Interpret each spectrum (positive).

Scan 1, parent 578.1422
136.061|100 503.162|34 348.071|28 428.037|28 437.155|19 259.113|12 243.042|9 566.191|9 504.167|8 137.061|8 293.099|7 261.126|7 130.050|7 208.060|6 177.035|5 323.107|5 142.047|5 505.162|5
By mass alone: 136.061 C5H6N5+, 130.050 C5H8NO3+. Eluted at 0.8 min.

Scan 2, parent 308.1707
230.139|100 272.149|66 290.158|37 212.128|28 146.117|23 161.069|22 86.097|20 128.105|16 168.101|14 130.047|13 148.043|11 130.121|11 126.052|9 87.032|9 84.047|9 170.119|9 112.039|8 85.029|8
Mass differences fit 2 H2O to 272.149, C6H10O5 to 146.117. Eluted at 1.0 min.

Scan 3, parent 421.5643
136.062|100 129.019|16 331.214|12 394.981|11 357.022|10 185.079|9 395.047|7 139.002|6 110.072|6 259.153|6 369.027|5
By mass alone: 136.062 C5H6N5+, 110.072 C5H8N3+. Eluted at 2.4 min.

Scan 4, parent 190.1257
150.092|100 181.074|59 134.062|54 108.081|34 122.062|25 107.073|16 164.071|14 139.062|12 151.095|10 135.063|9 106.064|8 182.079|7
Mass differences fit C4H8 to 134.062, C5H8 to 122.062. Eluted at 2.5 min.

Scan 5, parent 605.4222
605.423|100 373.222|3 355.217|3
Ion formula probably C30H62NaO10+. Another ion of the same compound would help confirm this. Eluted at 7.3 min.

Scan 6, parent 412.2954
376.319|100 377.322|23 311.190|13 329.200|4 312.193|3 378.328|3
Mass differences fit HCl to 376.319. Eluted at 7.9 min.

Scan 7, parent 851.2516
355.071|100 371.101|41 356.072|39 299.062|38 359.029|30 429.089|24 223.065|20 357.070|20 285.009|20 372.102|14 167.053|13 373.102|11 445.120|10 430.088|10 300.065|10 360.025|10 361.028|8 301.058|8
Reads as siloxane background ion. Confidence 0.95. Eluted at 10.5 min.

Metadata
Organism: Mus musculus
MS platform: impact
This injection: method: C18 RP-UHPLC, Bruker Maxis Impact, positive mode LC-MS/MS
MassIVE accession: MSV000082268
